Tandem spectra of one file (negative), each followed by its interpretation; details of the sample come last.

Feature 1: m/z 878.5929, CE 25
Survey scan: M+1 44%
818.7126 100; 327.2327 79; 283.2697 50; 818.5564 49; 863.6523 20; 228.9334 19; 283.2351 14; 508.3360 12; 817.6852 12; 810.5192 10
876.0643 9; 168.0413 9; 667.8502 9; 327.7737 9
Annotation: Composition C49H85NO10P-; not identified further. A better scan would help confirm this. Much of the strong signal is not assigned to this ion. tR 12.6 min.

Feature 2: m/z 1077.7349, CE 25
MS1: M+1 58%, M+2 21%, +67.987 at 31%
281.2482 100 C18H33O2-; 279.2329 86 C18H31O2-; 1009.7501 78; 112.9845 20; 255.2331 14 C16H31O2-; 279.2666 6 C17H36NaO-; 281.2130 5; 438.2602 4; 144.8932 3; 110.9437 3
Annotation: Best ion formula, uncertain: C59H107NaO13P-. This ion alone may not settle the call. (p = 0.66). tR 13.6 min.

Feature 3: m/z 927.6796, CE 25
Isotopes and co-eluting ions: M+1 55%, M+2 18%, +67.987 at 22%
112.9846 100 C2H2NaO4-; 799.6704 22 C46H92N2O6P- loss of C3H5NaO4
Annotation: Composition C49H97N2NaO10P-; not identified further. This ion alone may not settle the call. (p = 0.97). tR 13.0 min.

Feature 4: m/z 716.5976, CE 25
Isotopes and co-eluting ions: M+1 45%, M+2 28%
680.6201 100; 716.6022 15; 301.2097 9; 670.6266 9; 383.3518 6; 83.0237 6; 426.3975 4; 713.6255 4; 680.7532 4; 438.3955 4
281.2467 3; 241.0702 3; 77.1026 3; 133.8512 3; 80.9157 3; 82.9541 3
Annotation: Mass differences fit HCl to 680.6201. Formula candidates: C42H83ClNO5- (41% of fragment height). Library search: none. tR 12.9 min.

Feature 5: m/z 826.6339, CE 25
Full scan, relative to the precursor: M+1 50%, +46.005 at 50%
281.2484 100 C18H33O2-; 646.6157 39 C42H80NO3- loss of C5H9O5P; 365.3415 32 C24H45O2-; 303.2325 24 C20H31O2-; 101.0233 21; 89.0232 18; 766.5402 17; 301.2138 12; 119.0343 10 C4H7O4-; 255.2326 9 C16H31O2-
113.0235 9 C5H5O3-; 279.2328 8 C18H31O2-; 84.9897 7; 363.3271 6 C24H43O2-; 664.6259 5 C42H82NO4- loss of C5H7O4P; 161.0447 5 C6H9O5-; 408.3863 4; 281.2128 4
Annotation: Likely the lipid PE 42:2 (C47H90NO8P, [M-H]-). (p = 0.74). tR 13.3 min.

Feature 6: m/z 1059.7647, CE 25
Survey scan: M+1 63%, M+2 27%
279.2328 100 C18H31O2-; 303.2329 77 C20H31O2-; 1059.7644 58 C62H108O11P- (precursor); 283.2640 18 C18H35O2-; 281.2480 8 C18H33O2-; 228.9242 6; 293.6920 4; 154.8289 4; 487.8943 4
Annotation: Likely formula C62H109O11P ([M-H]-, ion C62H108O11P-). Class: Glycerophospholipids. (p = 0.99). tR 13.6 min.
Structure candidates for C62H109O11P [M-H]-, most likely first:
CCC=CCC=CCC=CCC=CCCCCCCC(=O)OC(COC(=O)CCCCCCCCCCCCCCCCC)COP(=O)(O)OCC(CO)OC(=O)CCCCCCCC=CCC=CCCCCC: 0.30
CCC=CCC=CCC=CCC=CCCCCCCC(=O)OCC(COP(=O)(O)OCC(CO)OC(=O)CCCCCCCCCCCCCCCCC)OC(=O)CCCCCCCC=CCC=CCCCCC: 0.11
not listed: 0.59

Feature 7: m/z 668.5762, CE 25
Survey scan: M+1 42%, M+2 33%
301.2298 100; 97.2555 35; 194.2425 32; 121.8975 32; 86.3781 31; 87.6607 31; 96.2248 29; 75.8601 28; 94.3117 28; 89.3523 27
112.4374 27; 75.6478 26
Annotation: Best ion formula, uncertain: C41H79ClNO3-. This ion alone may not settle the call. Much of the strong signal is not assigned to this ion. tR 12.7 min.

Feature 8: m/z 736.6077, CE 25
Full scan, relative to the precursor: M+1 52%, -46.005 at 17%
112.9845 100 C2H2NaO4-; 301.2344 8; 87.0082 3; 250.0435 3; 194.2372 2; 263.9906 2
Annotation: Best ion formula, uncertain: C42H83NNaO7-. This ion alone may not settle the call. (p = 0.63). tR 13.7 min.

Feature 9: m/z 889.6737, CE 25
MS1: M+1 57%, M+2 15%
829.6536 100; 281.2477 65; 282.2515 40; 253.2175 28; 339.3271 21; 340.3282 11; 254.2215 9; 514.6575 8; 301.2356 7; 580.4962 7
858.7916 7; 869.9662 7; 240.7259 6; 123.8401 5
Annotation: Likely the lipid PC 40:1 (C48H94NO8P, [M+HCOO]-). The selected precursor is its M+1 isotope peak. (p = 0.74). tR 13.1 min.

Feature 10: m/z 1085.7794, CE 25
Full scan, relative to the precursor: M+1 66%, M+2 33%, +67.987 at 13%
281.2489 100 C18H33O2-; 1085.7793 42 C64H110O11P- (precursor); 327.2329 28 C22H31O2-; 301.2149 14; 283.2673 12; 329.2471 11; 279.2338 10; 402.0718 8; 327.1913 8; 877.7044 7 C53H98O7P-
110.9399 7; 269.2234 7; 101.1005 7
Annotation: Likely formula C64H111O11P ([M-H]-, ion C64H110O11P-). Class: Glycerophospholipids. A better scan would help confirm this. (p = 0.86). tR 14.0 min.
Structure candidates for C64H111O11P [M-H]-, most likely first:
CCC=CCC=CCC=CCC=CCC=CCC=CCCC(=O)OC(COC(=O)CCCCCCCC=CCCCCCCCC)COP(=O)(O)OCC(CO)OC(=O)CCCCCCCCCCCCCCCCC: 0.30
not listed: 0.70

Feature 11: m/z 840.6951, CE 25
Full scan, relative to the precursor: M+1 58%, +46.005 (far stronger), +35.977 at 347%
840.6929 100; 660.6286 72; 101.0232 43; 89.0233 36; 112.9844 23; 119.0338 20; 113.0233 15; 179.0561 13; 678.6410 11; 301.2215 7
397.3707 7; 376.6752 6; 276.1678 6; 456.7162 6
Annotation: Best ion formula, uncertain: C49H94NO9-. This ion alone may not settle the call. tR 13.7 min.

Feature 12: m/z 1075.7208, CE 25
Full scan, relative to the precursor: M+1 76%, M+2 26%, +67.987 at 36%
279.2328 100 C18H31O2-; 1007.7335 42 C58H104O11P- loss of CHNaO2; 255.2329 8 C16H31O2-; 168.0461 2; 197.2220 2
Annotation: Best ion formula, uncertain: C59H105NaO13P-. This ion alone may not settle the call. (p = 0.53). tR 13.0 min.

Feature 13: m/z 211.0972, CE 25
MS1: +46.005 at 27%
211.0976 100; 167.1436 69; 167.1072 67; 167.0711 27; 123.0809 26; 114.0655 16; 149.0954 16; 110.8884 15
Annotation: Mass differences fit CO2 to 167.1072. No confident formula. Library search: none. tR 13.5 min.

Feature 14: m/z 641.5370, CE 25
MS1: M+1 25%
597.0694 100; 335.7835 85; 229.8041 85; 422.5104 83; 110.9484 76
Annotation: Likely inorganic or metal-containing ion. (p = 0.65). tR 13.0 min.

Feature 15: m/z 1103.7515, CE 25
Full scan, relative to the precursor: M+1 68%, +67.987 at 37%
281.2482 100 C18H33O2-; 279.2325 70 C18H31O2-; 1035.7606 67; 546.1649 7
Annotation: Best ion formula, uncertain: C61H109NaO13P-. This ion alone may not settle the call. (p = 0.64). tR 13.7 min.

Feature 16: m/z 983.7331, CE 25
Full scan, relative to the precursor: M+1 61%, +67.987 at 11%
255.2323 100 C16H31O2-; 279.2328 76 C18H31O2-; 983.7296 65 C56H104O11P- (precursor); 281.2481 41 C18H33O2-; 253.2183 40; 215.1210 8; 93.0954 7; 457.7353 7; 708.2380 7; 110.9379 7
112.9841 6; 107.8538 6
Annotation: Tentatively CCCCCCC=CCCCCCCCC(=O)OCC(COP(=O)(O)OCC(CO)OC(=O)CCCCCCCCCCCCCCC)OC(=O)CCCCCCCC=CCCCCCCCC or a related isomer (C56H105O11P, [M-H]-). (p = 0.51). tR 13.6 min.
Structure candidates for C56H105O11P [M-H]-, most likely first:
CCCCCCC=CCCCCCCCC(=O)OC(COC(=O)CCCCCCCC=CCCCCCCCC)COP(=O)(O)OCC(CO)OC(=O)CCCCCCCCCCCCCCC: 0.23
CCCCCCC=CCCCCCCCC(=O)OCC(COP(=O)(O)OCC(CO)OC(=O)CCCCCCCCCCCCCCC)OC(=O)CCCCCCCC=CCCCCCCCC: 0.07
CCCCCC=CCC=CCCCCCCCC(=O)OCC(COP(=O)(O)OCC(CO)OC(=O)CCCCCCCCCCC)OC(=O)CCCCCCCCCCCCCCCCCCC: 0.07
CCCCCC=CCC=CCCCCCCCC(=O)OCC(COP(=O)(O)OCC(CO)OC(=O)CCCCCCCCCCCCC)OC(=O)CCCCCCCCCCCCCCCCC: 0.07
CCCCCC=CCC=CCCCCCCCC(=O)OC(COC(=O)CCCCCCCCCCCCCCCCCCC)COP(=O)(O)OCC(CO)OC(=O)CCCCCCCCCCC: 0.07
not listed: 0.49

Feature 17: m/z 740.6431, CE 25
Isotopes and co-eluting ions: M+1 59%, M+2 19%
694.6357 100 C43H84NO5- loss of CH2O2; 279.2330 6 C18H31O2-; 599.8898 5; 414.8296 5
Annotation: Best ion formula, uncertain: C44H86NO7-. Class: Sphingolipids. (p = 0.81). tR 13.5 min.

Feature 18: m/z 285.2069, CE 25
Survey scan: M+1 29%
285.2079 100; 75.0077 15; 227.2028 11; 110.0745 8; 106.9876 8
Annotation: Composition C16H29O4-; not identified further. A better scan would help confirm this. tR 13.9 min.

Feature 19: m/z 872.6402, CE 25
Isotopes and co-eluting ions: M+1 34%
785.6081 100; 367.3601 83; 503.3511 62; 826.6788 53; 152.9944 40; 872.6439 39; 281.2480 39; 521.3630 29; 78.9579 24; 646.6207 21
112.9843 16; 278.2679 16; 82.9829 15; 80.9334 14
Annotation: Composition C48H91NO10P-; not identified further. tR 14.0 min.

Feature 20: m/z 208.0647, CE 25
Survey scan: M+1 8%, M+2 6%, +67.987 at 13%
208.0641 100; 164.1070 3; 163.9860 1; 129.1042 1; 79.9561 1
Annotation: Best ion formula, uncertain: C7H14NO4S-. This spectrum alone may not be enough to confirm it. tR 14.0 min.

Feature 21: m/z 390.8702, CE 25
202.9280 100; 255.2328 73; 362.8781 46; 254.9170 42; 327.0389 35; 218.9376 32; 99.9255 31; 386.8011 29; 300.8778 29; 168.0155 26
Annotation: Likely inorganic or metal-containing ion. (p = 0.65). tR 13.9 min.

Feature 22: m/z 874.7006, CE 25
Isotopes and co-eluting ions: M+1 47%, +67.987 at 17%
814.6885 100; 828.6936 42 C48H94NO9- loss of CH2O2; 648.6308 15 C42H82NO3-; 89.0232 8; 101.0233 8; 168.0422 8; 113.0234 4 C5H5O3-; 813.6888 4; 119.0341 3; 666.6396 3
179.0555 3; 255.2335 3
Annotation: Best ion formula, uncertain: C49H96NO11-. (p = 0.73). tR 13.6 min.

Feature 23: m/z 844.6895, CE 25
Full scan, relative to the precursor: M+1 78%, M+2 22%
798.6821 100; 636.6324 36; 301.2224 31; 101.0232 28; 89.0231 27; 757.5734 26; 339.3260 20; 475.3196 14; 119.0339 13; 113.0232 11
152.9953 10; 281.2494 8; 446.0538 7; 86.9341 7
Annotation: Composition C48H94NO10-; not identified further. tR 13.3 min.

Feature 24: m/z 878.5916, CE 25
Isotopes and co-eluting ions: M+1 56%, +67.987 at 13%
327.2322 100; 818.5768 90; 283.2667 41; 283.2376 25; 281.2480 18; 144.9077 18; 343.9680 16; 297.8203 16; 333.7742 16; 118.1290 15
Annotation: Composition C49H85NO10P-; not identified further. A better scan would help confirm this. tR 13.8 min.

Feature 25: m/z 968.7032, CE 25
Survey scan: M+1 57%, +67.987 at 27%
112.9845 100 C2H2NaO4-; 301.2325 10; 876.6877 10 C50H95NNaO9- loss of C2H4O4; 854.7104 8 C50H96NO9- loss of C2H3NaO4; 80.9156 6; 456.8523 5
Annotation: Best ion formula, uncertain: C52H99NNaO13-. This ion alone may not settle the call. (p = 0.52). tR 14.1 min.

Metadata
Sample origin: Mus musculus
Instrument: Thermo Q Exactive Plus Orbitrap
Preparation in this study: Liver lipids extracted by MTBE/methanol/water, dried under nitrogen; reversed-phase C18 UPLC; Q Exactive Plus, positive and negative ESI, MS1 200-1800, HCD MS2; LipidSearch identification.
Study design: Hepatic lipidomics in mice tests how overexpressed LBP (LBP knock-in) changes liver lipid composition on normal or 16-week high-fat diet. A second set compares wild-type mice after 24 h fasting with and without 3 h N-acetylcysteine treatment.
Genotype: wild type
Time: 3 h NAC
Material: liver
Treatment: 24 h fasting then N-acetylcysteine
Method: negative mode, reversed phase C18
Project: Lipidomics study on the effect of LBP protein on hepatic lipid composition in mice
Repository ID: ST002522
